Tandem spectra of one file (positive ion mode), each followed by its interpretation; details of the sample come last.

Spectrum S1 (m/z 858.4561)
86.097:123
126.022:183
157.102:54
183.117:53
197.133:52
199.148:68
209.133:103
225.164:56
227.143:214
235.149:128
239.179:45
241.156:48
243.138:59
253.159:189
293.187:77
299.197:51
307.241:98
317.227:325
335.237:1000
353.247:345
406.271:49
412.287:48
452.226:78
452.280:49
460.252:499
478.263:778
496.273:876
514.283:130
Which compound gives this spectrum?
Fragments with one fitting formula: 157.102 C12H13+, 86.097 C5H12N+. RT = 331 s

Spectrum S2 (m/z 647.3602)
163.073:602 "C6H7N6+"
165.089:43 "C6H9N6+"
177.088:1000 "C7H9N6+"
195.099:100 "C7H11N6O+"
207.099:826 "C8H11N6O+"
209.115:48
223.130:48
225.110:217
237.109:53
239.125:241
253.141:163
269.136:68
271.150:22
283.151:439
285.167:23
301.162:98
313.162:21
315.177:35
329.194:22
359.204:22
377.214:21
475.227:22
521.270:76 "C19H37N8O9+"
553.295:25
583.307:29
What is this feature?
Tentative composition C24H47N12O9+. Estimated probability 0.54. RT = 328 s.
Chance of each structure for C24H46N12O9 [M+H]+: 0.33 COCN(COC)c1nc(NCOCNc2nc(N(COC)COC)nc(N(COC)COC)n2)nc(N(COC)COC)n1; 0.67 not listed

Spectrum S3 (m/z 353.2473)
79.055:141 "C6H7+"
81.071:106 "C6H9+"
95.086:76 "C7H11+"
97.065:93 "C6H9O+"
125.060:575 "C7H9O2+"
143.086:149 "C11H11+"
145.101:87 "C11H13+"
157.101:87 "C12H13+"
169.101:67 "C13H13+"
183.117:102 "C14H15+"
185.133:67 "C14H17+"
194.118:1000
199.148:75 "C15H19+"
209.133:143 "C16H17+"
225.164:140 "C17H21+"
227.143:114 "C16H19O+"
235.148:462 "C18H19+"
245.154:220 "C16H21O2+"
249.164:67 "C19H21+"
253.159:383 "C18H21O+"
271.169:487 "C18H23O2+"
285.185:137 "C19H25O2+"
297.185:211 "C20H25O2+"
307.202:166
311.201:73 "C21H27O2+"
317.227:304 "C24H29+"
335.237:407 "C24H31O+"
353.247:705 "precursor"
What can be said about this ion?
Ion formula C24H33O2+; adduct and structure open. This scan alone may not settle the call. Estimated probability 0.94. RT = 333 s

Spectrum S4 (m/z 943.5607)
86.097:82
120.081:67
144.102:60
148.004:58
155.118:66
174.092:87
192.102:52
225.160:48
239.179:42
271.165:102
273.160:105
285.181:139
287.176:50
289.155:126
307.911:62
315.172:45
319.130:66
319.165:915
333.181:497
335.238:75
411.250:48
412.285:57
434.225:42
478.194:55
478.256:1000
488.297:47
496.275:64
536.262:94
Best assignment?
Fragments with one fitting formula: 120.081 C8H10N+, 86.097 C5H12N+. RT = 327 s

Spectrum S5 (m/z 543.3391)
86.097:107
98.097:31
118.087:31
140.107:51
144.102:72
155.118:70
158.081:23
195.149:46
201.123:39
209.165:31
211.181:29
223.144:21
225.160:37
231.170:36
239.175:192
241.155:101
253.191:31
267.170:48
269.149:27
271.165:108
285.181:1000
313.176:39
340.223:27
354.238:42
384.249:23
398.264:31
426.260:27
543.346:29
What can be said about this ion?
Tentative formulas, best first: C26H47N4O8+ (100% of fragment height). Fragments with one fitting formula: 86.097 C5H12N+. RT = 335 s

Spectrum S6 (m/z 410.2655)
84.045:82 "C4H6NO+"
86.097:712 "C5H12N+"
96.045:56 "C5H6NO+"
98.060:25
140.107:34
152.107:546 "C9H14NO+"
154.123:1000 "C9H16NO+"
166.123:30
180.102:121 "C10H14NO2+"
231.170:43 "C11H23N2O3+"
237.196:21
251.175:110 "C14H23N2O2+"
265.191:309 "C15H25N2O2+"
279.170:65 "C15H23N2O3+"
293.186:151 "C16H25N2O3+"
Best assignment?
Likely formula C21H35N3O5 ([M+H]+, ion C21H36N3O5+). Another ion of the same compound would help confirm this. Estimated probability 0.83. RT = 329 s

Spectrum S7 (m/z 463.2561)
86.097:27
98.097:34
112.112:22
118.087:52 "C5H12NO2+"
120.081:64 "C8H10N+"
126.092:56 "C7H12NO+"
144.102:82 "C7H14NO2+"
155.118:71 "C8H15N2O+"
163.073:49
173.128:31
175.108:20
177.089:77
197.165:42 "C11H21N2O+"
201.123:54 "C9H17N2O3+"
207.099:23
207.149:21
217.134:27
219.134:260 "C9H19N2O4+"
225.160:181 "C12H21N2O2+"
227.139:35
245.129:21
253.156:27
271.165:1000 "C13H23N2O4+"
299.161:28
319.165:25
463.257:50 "precursor"
Annotation?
Tentative composition C23H35N4O6+. Another ion of the same compound would help confirm this. Estimated probability 0.54. RT = 327 s

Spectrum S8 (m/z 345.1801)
86.061:88 "C4H8NO+"
86.097:199 "C5H12N+"
96.045:85 "C5H6NO+"
98.061:39
120.081:138 "C8H10N+"
124.112:20
152.107:1000 "C9H14NO+"
154.123:52 "C9H16NO+"
166.086:49 "C9H12NO2+"
176.071:42 "C10H10NO2+"
180.102:107 "C10H14NO2+"
186.091:604 "C12H12NO+"
232.097:88 "C13H14NO3+"
289.118:24
299.176:22
345.181:137 "precursor"
Identity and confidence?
Likely formula C19H24N2O4 ([M+H]+, ion C19H25N2O4+). Likely class: Carboxylic acids and derivatives. Estimated probability 0.84. RT = 329 s

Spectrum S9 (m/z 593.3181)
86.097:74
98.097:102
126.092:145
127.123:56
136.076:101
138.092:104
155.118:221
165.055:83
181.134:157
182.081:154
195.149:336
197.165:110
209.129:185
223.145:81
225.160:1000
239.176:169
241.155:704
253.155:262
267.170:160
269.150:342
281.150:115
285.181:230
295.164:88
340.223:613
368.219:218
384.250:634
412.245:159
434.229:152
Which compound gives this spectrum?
Fragments with one fitting formula: 138.092 C8H12NO+, 136.076 C8H10NO+, 127.123 C7H15N2+, 126.092 C7H12NO+, 98.097 C6H12N+, 86.097 C5H12N+. RT = 321 s

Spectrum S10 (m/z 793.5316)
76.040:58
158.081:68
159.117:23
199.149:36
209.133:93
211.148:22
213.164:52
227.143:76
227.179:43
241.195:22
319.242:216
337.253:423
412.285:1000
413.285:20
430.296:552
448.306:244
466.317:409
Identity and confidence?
Fragments with one fitting formula: 158.081 C7H12NO3+, 76.040 C2H6NO2+. RT = 324 s

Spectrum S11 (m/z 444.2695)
86.097:102 "C5H12N+"
112.112:39
126.055:36
126.092:50 "C7H12NO+"
132.102:50 "C6H14NO2+"
140.107:65 "C8H14NO+"
144.102:45 "C7H14NO2+"
150.091:29
155.118:47 "C8H15N2O+"
158.118:68 "C8H16NO2+"
169.134:57 "C9H17N2O+"
172.097:30
195.149:52 "C11H19N2O+"
211.181:44 "C12H23N2O+"
215.139:33
233.149:56 "C10H21N2O4+"
234.153:52
239.175:200 "C13H23N2O2+"
240.179:43
241.155:95 "C12H21N2O3+"
253.191:39
255.170:50 "C13H23N2O3+"
267.171:30
285.181:1000 "C14H25N2O4+"
286.184:231
299.197:192 "C15H27N2O4+"
300.200:54
444.271:74 "precursor"
What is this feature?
Likely formula C21H37N3O7 ([M+H]+, ion C21H38N3O7+). Likely class: Carboxylic acids and derivatives. Estimated probability 0.85. RT = 336 s

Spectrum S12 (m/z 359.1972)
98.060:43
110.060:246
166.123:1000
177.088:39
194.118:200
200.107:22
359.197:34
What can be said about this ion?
Tentative formulas, best first: C20H27N2O4+ (90% of fragment height). The first would be C20H26N2O4 as [M+H]+. If C20H27N2O4+: assigned ions: 194.118 C11H16NO2+, 166.123 C10H16NO+, 110.060 C6H8NO+, 98.060 C5H8NO+. RT = 332 s

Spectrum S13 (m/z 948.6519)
76.040:40 "C2H6NO2+"
158.081:52 "C7H12NO3+"
159.117:25
199.148:30
209.132:79 "C16H17+"
211.148:20
213.164:43 "C16H21+"
227.143:70 "C16H19O+"
227.179:39
241.195:23
319.242:185 "C24H31+"
337.253:408 "C24H33O+"
412.285:1000 "C26H38NO3+"
430.295:546 "C26H40NO4+"
448.306:282 "C26H42NO5+"
466.316:479 "C26H44NO6+"
Which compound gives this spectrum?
[2M+NH4]+ of C26H43NO6; best candidate, uncertain: glycocholic acid, CC(CCC(=O)NCC(=O)O)C1CCC2C3C(O)CC4CC(O)CCC4(C)C3CC(O)C12C. Likely class: Steroids and steroid derivatives. Another ion of the same compound would help confirm this. Estimated probability 0.68. RT = 323 s

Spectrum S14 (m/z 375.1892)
86.097:16 "C5H12N+"
91.055:8
116.071:12
120.081:17 "C8H10N+"
125.060:9
136.037:16 "C5H7NNaO2+"
136.112:16 "C9H14N+"
138.055:10
149.058:22 "C7H10NaO2+"
154.084:9
165.088:8
181.133:7
182.118:112 "C10H16NO2+"
184.112:19 "C13H14N+"
194.118:15 "C11H16NO2+"
200.107:14
216.100:62 "C11H15NNaO2+"
218.115:151 "C11H17NNaO2+"
218.136:9
230.118:86 "C14H16NO2+"
249.121:48 "C11H18N2NaO3+"
261.121:10
262.105:357 "C12H17NNaO4+"
325.157:7
329.185:28 "C17H26N2NaO3+"
375.189:1000 "precursor"
What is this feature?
Likely formula C18H28N2O5 ([M+Na]+, ion C18H28N2NaO5+). Likely class: Carboxylic acids and derivatives. Another ion of the same compound would help confirm this. Estimated probability 0.87. RT = 335 s

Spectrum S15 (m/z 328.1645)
86.097:198 "C5H12N+"
104.050:60 "C7H6N+"
128.050:34
142.065:20
152.107:136 "C9H14NO+"
169.076:1000 "C11H9N2+"
169.132:31
180.102:23
187.087:751 "C11H11N2O+"
215.082:713 "C12H11N2O2+"
282.093:36
282.160:753 "C17H20N3O+"
310.082:24
311.160:25
311.197:90
328.166:263 "precursor"
Best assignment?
Likely formula C18H21N3O3 ([M+H]+, ion C18H22N3O3+). Estimated probability 0.76. RT = 322 s

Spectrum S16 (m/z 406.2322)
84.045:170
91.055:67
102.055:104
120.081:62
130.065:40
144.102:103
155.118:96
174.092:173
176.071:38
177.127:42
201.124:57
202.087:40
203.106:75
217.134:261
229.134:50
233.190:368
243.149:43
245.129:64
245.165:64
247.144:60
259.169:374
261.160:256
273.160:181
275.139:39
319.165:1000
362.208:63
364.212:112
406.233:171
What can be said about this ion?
Fragments with one fitting formula: 144.102 C7H14NO2+, 120.081 C8H10N+, 102.055 C4H8NO2+, 91.055 C7H7+, 84.045 C4H6NO+. Often a marker: 84.045 (glutamate or glutamine fragment); isomers are possible. RT = 331 s

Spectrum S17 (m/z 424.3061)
95.086:33
143.086:35
145.101:39
157.101:36
183.117:31
185.133:28
197.132:33
199.148:41 "C15H19+"
209.133:57 "C16H17+"
211.148:30
225.164:49 "C17H21+"
227.143:70 "C16H19O+"
235.148:125
243.138:63
245.154:129
253.159:129
271.169:230
279.174:24
285.185:47
297.185:66
307.242:68 "C23H31+"
311.200:38
317.226:186
335.237:458 "C24H31O+"
353.248:1000 "C24H33O2+"
371.258:349 "C24H35O3+"
389.269:253 "C24H37O4+"
407.279:28
Annotation?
[M+NH4]+ of C24H38O5; best candidate, uncertain: 7-Ketodeoxycholic acid, CC(CCC(=O)O)C1CCC2C3C(=O)CC4CC(O)CCC4(C)C3CC(O)C12C. Likely class: Steroids and steroid derivatives. Estimated probability 0.66. RT = 334 s.
Chance of each structure for C24H38O5 [M+NH4]+: 0.66 7-Ketodeoxycholic acid, CC(CCC(=O)O)C1CCC2C3C(=O)CC4CC(O)CCC4(C)C3CC(O)C12C; 0.34 not listed

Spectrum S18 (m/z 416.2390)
86.097:41 "C5H12N+"
98.097:21
118.087:31
126.092:68 "C7H12NO+"
138.091:26
144.102:69 "C7H14NO2+"
155.118:60 "C8H15N2O+"
158.081:29
181.134:38
197.165:37
201.123:32
211.144:45 "C11H19N2O2+"
225.160:176 "C12H21N2O2+"
227.139:89 "C11H19N2O3+"
253.155:36
257.092:32
257.149:95 "C12H21N2O4+"
271.165:1000 "C13H23N2O4+"
299.161:46 "C14H23N2O5+"
416.241:114 "precursor"
Best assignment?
Likely formula C19H33N3O7 ([M+H]+, ion C19H34N3O7+). Likely class: Carboxylic acids and derivatives. Estimated probability 0.78. RT = 332 s

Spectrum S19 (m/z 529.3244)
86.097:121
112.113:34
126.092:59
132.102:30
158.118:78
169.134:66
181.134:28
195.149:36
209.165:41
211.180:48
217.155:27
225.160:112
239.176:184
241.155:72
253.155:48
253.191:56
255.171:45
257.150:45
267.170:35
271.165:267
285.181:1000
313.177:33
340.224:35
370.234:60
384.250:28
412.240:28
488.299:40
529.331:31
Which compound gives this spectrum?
Tentative formulas, best first: C25H45N4O8+ (100% of fragment height). Fragments with one fitting formula: 126.092 C7H12NO+, 86.097 C5H12N+. RT = 321 s

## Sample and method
Sample origin: Alteromonas
Acquired on: Q Exactive
Medium: iron-supplemented medium
Extract: PPL SPE, not acidified
Genotype: wild type
Project: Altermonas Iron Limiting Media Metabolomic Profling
